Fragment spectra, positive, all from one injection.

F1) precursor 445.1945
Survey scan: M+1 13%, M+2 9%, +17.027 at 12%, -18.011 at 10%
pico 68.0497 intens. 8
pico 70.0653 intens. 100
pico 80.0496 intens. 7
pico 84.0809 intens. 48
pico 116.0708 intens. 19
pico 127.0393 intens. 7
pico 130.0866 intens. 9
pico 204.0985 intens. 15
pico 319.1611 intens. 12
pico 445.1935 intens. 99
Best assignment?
Tentative formulas, best first: C19H33N4O4S2+ (100% of fragment height); C18H29N4O9+ (100% of fragment height). The first would be C19H32N4O4S2 as [M+H]+. If C19H33N4O4S2+: assigned ions: 204.0985 C7H14N3O4+, 130.0866 C6H12NO2+, 127.0393 C6H7O3+, 116.0708 C5H10NO2+, 84.0809 C5H10N+, 80.0496 C5H6N+, 70.0653 C4H8N+, 68.0497 C4H6N+. Retention time: 16.0 min. Collision energy 53.

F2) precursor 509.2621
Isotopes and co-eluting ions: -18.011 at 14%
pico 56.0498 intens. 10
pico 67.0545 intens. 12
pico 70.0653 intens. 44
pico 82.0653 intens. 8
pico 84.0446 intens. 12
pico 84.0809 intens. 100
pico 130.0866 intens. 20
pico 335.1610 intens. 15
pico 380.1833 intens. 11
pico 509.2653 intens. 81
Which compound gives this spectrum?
Tentative formulas, best first: C24H37N4O8+ (93% of fragment height). Fragments with one fitting formula: 130.0866 C6H12NO2+, 84.0809 C5H10N+, 84.0446 C4H6NO+, 82.0653 C5H8N+, 70.0653 C4H8N+, 67.0545 C5H7+, 56.0498 C3H6N+. Retention time: 16.0 min. Collision energy 53.

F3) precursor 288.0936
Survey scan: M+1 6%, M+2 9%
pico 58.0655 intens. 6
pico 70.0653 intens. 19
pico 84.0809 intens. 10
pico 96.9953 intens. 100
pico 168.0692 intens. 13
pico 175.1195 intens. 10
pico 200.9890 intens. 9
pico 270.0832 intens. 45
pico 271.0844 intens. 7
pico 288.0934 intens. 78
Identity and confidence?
Best ion formula, uncertain: C9H22NO5S2+. Estimated probability 0.53. Retention time: 16.1 min. Collision energy 53.
Peak formulas, by exact mass: 58.0655 C3H8N+; 70.0653 C4H8N+; 84.0809 C5H10N+; 96.9953 CH5O3S+; 168.0692 C5H14NO3S+; 200.9890 C4H9O5S2+ (C5H13N lost); 270.0832 C9H20NO4S2+ (H2O lost); 288.0934 precursor

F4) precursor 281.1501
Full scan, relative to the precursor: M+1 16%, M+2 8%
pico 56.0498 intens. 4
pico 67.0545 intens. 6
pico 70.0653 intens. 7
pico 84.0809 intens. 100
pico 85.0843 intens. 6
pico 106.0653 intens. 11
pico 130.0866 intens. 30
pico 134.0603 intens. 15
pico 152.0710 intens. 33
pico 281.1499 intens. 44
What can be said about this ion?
Best ion formula, uncertain: C14H21N2O4+. Estimated probability 0.62. Retention time: 15.9 min. Collision energy 53.
Peak formulas, by exact mass: 67.0545 C5H7+; 70.0653 C4H8N+; 84.0809 C5H10N+; 106.0653 C7H8N+; 130.0866 C6H12NO2+; 134.0603 C8H8NO+; 152.0710 C8H10NO2+; 281.1499 precursor

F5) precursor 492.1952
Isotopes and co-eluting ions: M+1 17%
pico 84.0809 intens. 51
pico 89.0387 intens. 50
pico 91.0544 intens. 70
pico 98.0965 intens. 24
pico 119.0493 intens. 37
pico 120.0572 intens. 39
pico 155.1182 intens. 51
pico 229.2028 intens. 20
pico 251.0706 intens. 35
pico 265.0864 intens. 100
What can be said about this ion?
Tentative formulas, best first: C18H30N5O11+ (93% of fragment height). Fragments with one fitting formula: 155.1182 C8H15N2O+, 98.0965 C6H12N+, 91.0544 C7H7+, 89.0387 C7H5+, 84.0809 C5H10N+. Retention time: 16.0 min. Collision energy 53.

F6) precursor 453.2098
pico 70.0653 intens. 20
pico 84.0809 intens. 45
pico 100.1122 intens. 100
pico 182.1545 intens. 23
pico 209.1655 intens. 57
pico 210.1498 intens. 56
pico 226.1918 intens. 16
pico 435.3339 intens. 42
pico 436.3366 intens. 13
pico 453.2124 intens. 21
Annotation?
Fragments with one fitting formula: 100.1122 C6H14N+, 84.0809 C5H10N+, 70.0653 C4H8N+. The spectrum may be mixed. Retention time: 15.9 min. Collision energy 53.

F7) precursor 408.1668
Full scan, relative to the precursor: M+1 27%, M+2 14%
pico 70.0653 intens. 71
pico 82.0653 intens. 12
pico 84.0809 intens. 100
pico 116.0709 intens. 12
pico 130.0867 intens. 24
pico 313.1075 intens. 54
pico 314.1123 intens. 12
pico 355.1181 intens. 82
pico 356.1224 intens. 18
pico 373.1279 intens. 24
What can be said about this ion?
Tentative formulas, best first: C20H26NO8+ (88% of fragment height). Fragments with one fitting formula: 130.0867 C6H12NO2+, 116.0709 C5H10NO2+, 84.0809 C5H10N+, 82.0653 C5H8N+, 70.0653 C4H8N+. Retention time: 15.9 min. Collision energy 53.

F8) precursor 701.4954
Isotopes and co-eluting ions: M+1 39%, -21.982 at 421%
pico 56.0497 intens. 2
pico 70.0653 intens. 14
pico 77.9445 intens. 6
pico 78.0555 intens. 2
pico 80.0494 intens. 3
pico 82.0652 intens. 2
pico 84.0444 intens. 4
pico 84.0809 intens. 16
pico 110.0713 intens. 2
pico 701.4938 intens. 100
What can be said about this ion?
Fragments with one fitting formula: 110.0713 C5H8N3+, 84.0809 C5H10N+, 84.0444 C4H6NO+, 82.0652 C5H8N+, 80.0494 C5H6N+, 78.0555 C2H8NO2+, 70.0653 C4H8N+, 56.0497 C3H6N+. Retention time: 16.0 min. Collision energy 53.

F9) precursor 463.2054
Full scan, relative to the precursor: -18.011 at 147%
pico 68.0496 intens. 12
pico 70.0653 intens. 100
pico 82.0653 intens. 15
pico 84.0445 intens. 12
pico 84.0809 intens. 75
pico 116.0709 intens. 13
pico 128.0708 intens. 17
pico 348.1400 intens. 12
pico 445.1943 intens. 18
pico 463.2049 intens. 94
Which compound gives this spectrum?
Tentative formulas, best first: C27H31N2O3S+ (97% of fragment height); C18H31N4O10+ (97% of fragment height); C21H32N2NaO8+ (92% of fragment height). Losses from the precursor: H2O to 445.1943. Fragments with one fitting formula: 128.0708 C6H10NO2+, 116.0709 C5H10NO2+, 84.0809 C5H10N+, 84.0445 C4H6NO+, 82.0653 C5H8N+, 70.0653 C4H8N+, 68.0496 C4H6N+. Retention time: 16.0 min. Collision energy 53.

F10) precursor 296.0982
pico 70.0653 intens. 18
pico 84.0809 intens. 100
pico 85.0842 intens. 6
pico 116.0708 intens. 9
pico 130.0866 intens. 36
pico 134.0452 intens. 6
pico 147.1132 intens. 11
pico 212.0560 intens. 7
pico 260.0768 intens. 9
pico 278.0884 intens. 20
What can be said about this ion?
Tentative formulas, best first: C10H18NO9+ (84% of fragment height). The first would be C10H17NO9 as [M+H]+. If C10H18NO9+: fragment formulas: 278.0884 C10H16NO8+, 260.0768 C10H14NO7+, 212.0560 C9H10NO5+, 134.0452 C4H8NO4+, 130.0866 C6H12NO2+, 116.0708 C5H10NO2+, 84.0809 C5H10N+, 70.0653 C4H8N+. The spectrum may be mixed. Retention time: 15.9 min. Collision energy 53.

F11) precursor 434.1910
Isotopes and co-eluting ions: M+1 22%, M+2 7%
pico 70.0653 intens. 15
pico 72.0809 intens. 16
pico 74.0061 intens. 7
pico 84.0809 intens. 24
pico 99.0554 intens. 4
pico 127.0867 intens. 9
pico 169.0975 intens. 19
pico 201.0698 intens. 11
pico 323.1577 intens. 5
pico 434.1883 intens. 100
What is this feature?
Best ion formula, uncertain: C17H32N5O4S2+. Estimated probability 0.64. Retention time: 16.0 min. Collision energy 53.
Peak formulas, by exact mass: 70.0653 C4H8N+; 72.0809 C4H10N+; 74.0061 C2H4NS+; 84.0809 C5H10N+; 99.0554 C4H7N2O+; 127.0867 C6H11N2O+; 169.0975 C8H13N2O2+; 323.1577 C12H27N4O2S2+; 434.1883 precursor

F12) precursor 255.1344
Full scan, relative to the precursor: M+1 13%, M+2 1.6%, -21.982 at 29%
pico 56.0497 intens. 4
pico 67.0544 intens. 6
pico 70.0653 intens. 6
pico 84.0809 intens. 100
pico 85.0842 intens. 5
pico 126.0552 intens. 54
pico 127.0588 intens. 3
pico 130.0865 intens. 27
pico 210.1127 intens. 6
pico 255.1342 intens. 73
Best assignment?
Likely formula C12H18N2O4 ([M+H]+, ion C12H19N2O4+). Estimated probability 0.72. Retention time: 16.0 min. Collision energy 53.
Peak formulas, by exact mass: 67.0544 C5H7+; 70.0653 C4H8N+; 84.0809 C5H10N+; 126.0552 C6H8NO2+; 130.0865 C6H12NO2+; 210.1127 C11H16NO3+ (CH3NO lost); 255.1342 precursor
Candidates, with the chance of each: NC(CCCC[n+]1cc(O)cc(CO)c1)C(=O)O as [M]+: 12%; Pyridosine, Cc1cc(=O)c(O)cn1CCCCC(N)C(=O)O as [M+H]+: 10%; Cc1c(O)c(=O)ccn1CCCCC(N)C(=O)O as [M+H]+: 4%; none of these: 74%

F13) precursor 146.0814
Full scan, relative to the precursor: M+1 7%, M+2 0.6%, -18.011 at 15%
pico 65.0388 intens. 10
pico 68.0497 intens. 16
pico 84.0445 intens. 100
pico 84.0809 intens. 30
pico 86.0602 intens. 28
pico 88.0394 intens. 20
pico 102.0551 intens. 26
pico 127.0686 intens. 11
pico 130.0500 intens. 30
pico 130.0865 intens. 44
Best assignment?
Likely formula C6H11NO3 ([M+H]+, ion C6H12NO3+). Estimated probability 0.82. Retention time: 16.1 min. Collision energy 53.
Peak formulas, by exact mass: 65.0388 C5H5+ (CH7NO3 lost); 68.0497 C4H6N+ (C2H6O3 lost); 84.0445 C4H6NO+ (C2H6O2 lost); 84.0809 C5H10N+ (CH2O3 lost); 86.0602 C4H8NO+ (C2H4O2 lost); 88.0394 C3H6NO2+ (C3H6O lost); 102.0551 C4H8NO2+ (C2H4O lost); 130.0500 C5H8NO3+ (CH4 lost)

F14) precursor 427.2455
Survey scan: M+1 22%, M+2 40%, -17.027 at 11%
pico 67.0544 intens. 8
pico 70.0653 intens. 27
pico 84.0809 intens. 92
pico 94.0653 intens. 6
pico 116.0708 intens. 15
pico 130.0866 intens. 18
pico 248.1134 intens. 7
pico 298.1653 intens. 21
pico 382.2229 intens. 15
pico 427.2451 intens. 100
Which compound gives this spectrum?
Tentative formulas, best first: C22H39N2O2S2+ (86% of fragment height); C21H35N2O7+ (86% of fragment height). Losses from the precursor: CH3NO to 382.2229. Fragments with one fitting formula: 130.0866 C6H12NO2+, 116.0708 C5H10NO2+, 94.0653 C6H8N+, 84.0809 C5H10N+, 70.0653 C4H8N+, 67.0544 C5H7+. Retention time: 16.0 min. Collision energy 53.

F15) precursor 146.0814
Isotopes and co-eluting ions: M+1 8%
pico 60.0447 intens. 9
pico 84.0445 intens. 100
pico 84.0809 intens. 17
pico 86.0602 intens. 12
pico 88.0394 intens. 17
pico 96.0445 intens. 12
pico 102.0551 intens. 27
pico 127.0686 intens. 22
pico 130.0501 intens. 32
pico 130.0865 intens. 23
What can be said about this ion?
Likely formula C6H11NO3 ([M+H]+, ion C6H12NO3+). Estimated probability 0.82. Retention time: 15.9 min. Collision energy 53.
Peak formulas, by exact mass: 60.0447 C2H6NO+ (C4H6O2 lost); 84.0445 C4H6NO+ (C2H6O2 lost); 84.0809 C5H10N+ (CH2O3 lost); 86.0602 C4H8NO+ (C2H4O2 lost); 88.0394 C3H6NO2+ (C3H6O lost); 96.0445 C5H6NO+ (CH6O2 lost); 102.0551 C4H8NO2+ (C2H4O lost); 130.0501 C5H8NO3+ (CH4 lost)

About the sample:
Study organism: Mus musculus
Instrument: Thermo Q Exactive Orbitrap
Run details: chromatography: HILIC; Merck SeQuant ZIC-pHILIC (150 x 2.1mm,5um); material: Feces
Data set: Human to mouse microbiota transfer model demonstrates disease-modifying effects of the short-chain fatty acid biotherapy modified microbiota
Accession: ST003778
